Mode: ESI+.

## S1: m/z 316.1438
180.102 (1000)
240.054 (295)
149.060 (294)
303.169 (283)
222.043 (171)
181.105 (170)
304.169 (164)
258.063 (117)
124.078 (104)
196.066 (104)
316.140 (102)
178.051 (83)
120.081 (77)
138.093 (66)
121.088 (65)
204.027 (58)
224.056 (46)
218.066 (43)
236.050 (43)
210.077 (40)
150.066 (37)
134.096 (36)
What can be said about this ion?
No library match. Formula: undetermined. Low-mass fragments fit 120.081 C8H10N+. Elutes at 4.6 min.

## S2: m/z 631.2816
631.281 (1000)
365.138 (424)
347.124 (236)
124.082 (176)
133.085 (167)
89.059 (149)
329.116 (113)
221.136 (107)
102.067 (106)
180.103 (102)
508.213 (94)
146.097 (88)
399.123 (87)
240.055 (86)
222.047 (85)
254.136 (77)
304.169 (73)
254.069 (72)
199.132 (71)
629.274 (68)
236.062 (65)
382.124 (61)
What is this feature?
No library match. Formula: undetermined. Low-mass fragments fit 146.097 C10H12N+. Elutes at 4.6 min.

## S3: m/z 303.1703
180.102 (1000) "C10H14NO2+"
124.077 (238)
303.171 (164) "C17H23N2O3+ precursor"
162.093 (76)
138.097 (69)
135.127 (48)
246.190 (48)
178.087 (42) "C10H12NO2+"
274.157 (42)
101.876 (40)
232.100 (39)
120.082 (38)
214.125 (38)
221.224 (38)
129.074 (37)
258.118 (33)
123.111 (32)
164.073 (31)
226.115 (29)
232.967 (29)
175.102 (28)
179.095 (25)
Best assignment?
Ion C17H23N2O3+, likely [M+H]+ of C17H22N2O3; structure open. This scan alone may not settle the call. Estimated probability 0.73. Elutes at 4.7 min.

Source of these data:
Organism or sample type: Homo sapiens
Acquired on: impact
This injection: time: day 18; material: feces; method: C18 reverse phase, ESI positive, Maxis Impact HD; extract: ethanol-water (9:1); clinical group: healthy
Data set: Malawi Legume Study
Accession: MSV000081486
